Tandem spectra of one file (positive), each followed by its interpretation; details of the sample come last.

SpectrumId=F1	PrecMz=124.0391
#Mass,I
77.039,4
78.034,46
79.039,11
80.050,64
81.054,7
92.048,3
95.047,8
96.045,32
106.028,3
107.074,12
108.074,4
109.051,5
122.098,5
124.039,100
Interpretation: [M+H]+ of C6H5NO2, probably nicotinic acid, O=C(O)c1cccnc1. (p = 0.83). RT = 18 s.
Peaks: 78.034 C5H4N+; 80.050 C5H6N+; 96.045 C5H6NO+; 106.028 C6H4NO+; 124.039 C6H6NO2+ precursor
Candidates for C6H5NO2 [M+H]+, with the chance of each: nicotinic acid, O=C(O)c1cccnc1 83%; 1,4-dihydrofuro[3,4-b]pyrrol-6-one, O=C1OCc2cc[nH]c21 4%; not listed 13%

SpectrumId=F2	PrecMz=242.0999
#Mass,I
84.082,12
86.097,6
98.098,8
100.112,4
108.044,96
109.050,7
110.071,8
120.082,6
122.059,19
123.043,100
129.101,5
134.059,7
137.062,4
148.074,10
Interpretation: Tentative composition C9H17NNaO5+. Another ion of the same compound would help confirm this. (p = 0.87). RT = 37 s.
Peaks: 86.097 C5H12N+; 108.044 C6H6NO+; 123.043 C7H7O2+; 148.074 C7H11NNaO+

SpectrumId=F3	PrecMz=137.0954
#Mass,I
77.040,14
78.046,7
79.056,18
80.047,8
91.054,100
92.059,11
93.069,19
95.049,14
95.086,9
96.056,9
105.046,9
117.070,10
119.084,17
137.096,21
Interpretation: Tentative composition C9H13O+. (p = 0.90). RT = 40 s.
Peaks: 91.054 C7H7+; 93.069 C7H9+; 95.049 C6H7O+; 95.086 C7H11+; 137.096 C9H13O+ precursor

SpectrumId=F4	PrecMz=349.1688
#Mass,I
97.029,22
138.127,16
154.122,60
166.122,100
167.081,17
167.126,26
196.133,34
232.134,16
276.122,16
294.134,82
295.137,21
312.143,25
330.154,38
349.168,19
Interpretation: Ion C15H26NO8+, likely [M+H]+ of C15H25NO8; structure open. The selected precursor is its M+1 isotope peak. (p = 0.79). RT = 63 s

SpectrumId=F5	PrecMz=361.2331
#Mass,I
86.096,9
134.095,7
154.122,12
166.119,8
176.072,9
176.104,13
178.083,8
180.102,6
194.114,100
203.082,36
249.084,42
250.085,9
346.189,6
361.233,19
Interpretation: Small ions: 134.095 C9H12N+, 86.096 C5H12N+. No confident formula. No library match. RT = 69 s

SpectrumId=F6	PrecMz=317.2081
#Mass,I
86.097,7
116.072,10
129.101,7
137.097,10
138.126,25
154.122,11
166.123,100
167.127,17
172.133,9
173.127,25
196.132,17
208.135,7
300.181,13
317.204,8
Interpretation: Neutral losses: NH3 to 300.181. Candidate ion formulas, none certain: C15H29N2O5+ 0.51. Top candidate: [M+H]+ of C15H28N2O5. Under C15H29N2O5+: fragments: 300.181 C15H26NO5+, 173.127 C8H17N2O2+, 172.133 C9H18NO2+, 166.123 C10H16NO+, 154.122 C9H16NO+, 129.101 C6H13N2O+, 86.097 C5H12N+. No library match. RT = 89 s

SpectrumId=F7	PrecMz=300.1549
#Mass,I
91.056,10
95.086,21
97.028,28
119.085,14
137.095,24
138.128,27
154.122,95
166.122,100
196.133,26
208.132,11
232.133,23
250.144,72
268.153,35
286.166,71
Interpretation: Small ions: 138.128 C9H16N+, 119.085 C9H11+, 97.028 C5H5O2+, 95.086 C7H11+. No confident formula. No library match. RT = 99 s

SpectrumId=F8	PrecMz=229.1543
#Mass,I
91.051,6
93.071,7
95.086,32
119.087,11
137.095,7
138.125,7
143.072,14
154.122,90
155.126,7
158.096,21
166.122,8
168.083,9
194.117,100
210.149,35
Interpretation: Tentative composition C11H21N2O3+. The call may need more than this one scan. (p = 0.84). RT = 123 s.
Peaks: 95.086 C7H11+; 154.122 C9H16NO+; 158.096 C11H12N+; 166.122 C10H16NO+; 194.117 C11H16NO2+
Candidates for C11H20N2O3 [M+H]+, with the chance of each: 2-[1-[[(2-aminoacetyl)amino]methyl]cyclohexyl]acetic acid, NCC(=O)NCC1(CC(=O)O)CCCCC1 20%; not listed 80%

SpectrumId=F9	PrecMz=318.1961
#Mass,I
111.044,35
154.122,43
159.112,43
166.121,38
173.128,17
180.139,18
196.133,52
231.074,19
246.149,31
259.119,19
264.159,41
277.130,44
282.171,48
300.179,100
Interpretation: Small ions: 111.044 C6H7O2+. No confident formula. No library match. RT = 135 s

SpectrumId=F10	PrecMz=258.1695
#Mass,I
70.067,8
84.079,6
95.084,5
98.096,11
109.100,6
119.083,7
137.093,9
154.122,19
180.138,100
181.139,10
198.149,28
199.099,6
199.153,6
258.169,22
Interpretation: Neutral losses: C2H4O2 to 198.149. Candidate ion formulas, none certain: C13H24NO4+ 0.56. Under C13H24NO4+: assigned ions: 198.149 C11H20NO2+, 180.138 C11H18NO+, 154.122 C9H16NO+, 98.096 C6H12N+. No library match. RT = 135 s

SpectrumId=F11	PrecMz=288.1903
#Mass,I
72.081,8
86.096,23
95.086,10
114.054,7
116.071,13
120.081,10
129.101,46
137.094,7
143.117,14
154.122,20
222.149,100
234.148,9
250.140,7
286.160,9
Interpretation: Small ions: 116.071 C5H10NO2+, 95.086 C7H11+, 86.096 C5H12N+, 72.081 C4H10N+. No confident formula. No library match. RT = 137 s

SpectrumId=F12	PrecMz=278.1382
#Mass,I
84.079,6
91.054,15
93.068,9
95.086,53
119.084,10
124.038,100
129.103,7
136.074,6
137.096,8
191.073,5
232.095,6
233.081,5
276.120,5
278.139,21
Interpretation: Tentative composition C15H20NO4+. Another ion of the same compound would help confirm this. RT = 145 s

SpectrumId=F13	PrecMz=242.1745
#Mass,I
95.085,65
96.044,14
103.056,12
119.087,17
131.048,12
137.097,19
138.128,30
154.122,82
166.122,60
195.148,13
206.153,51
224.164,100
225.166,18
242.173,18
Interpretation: Ion C13H24NO3+, likely [M+H]+ of C13H23NO3; structure open. (p = 0.81). RT = 146 s.
Peaks: 95.085 C7H11+; 96.044 C5H6NO+; 131.048 C9H7O+; 137.097 C9H13O+; 138.128 C9H16N+; 154.122 C9H16NO+; 166.122 C10H16NO+; 206.153 C13H20NO+; 224.164 C13H22NO2+; 242.173 C13H24NO3+ precursor

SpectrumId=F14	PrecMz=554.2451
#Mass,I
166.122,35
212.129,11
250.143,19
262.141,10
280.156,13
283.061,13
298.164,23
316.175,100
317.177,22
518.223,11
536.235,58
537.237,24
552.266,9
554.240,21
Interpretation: Neutral losses: H2O to 536.235, 2 H2O to 518.223. No confident formula. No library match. RT = 146 s

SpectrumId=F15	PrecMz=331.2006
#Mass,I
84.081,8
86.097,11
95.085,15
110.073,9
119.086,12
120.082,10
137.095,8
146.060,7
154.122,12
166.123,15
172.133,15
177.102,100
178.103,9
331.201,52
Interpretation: Small ions: 172.133 C9H18NO2+, 166.123 C10H16NO+, 119.086 C9H11+, 95.085 C7H11+, 86.097 C5H12N+, 84.081 C5H10N+. Candidate ion formulas, none certain: C19H27N2O3+ 0.30. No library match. RT = 164 s

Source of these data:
Organism: Homo sapiens
Acquired on: maXis
Preparation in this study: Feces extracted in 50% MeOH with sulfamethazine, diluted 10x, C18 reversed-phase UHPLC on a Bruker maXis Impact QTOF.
Extract: 50% methanol
Treatment: with buffer
Clinical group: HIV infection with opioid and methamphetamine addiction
Method: C18 RP-UHPLC, Bruker maXis Impact
Material: feces
Study: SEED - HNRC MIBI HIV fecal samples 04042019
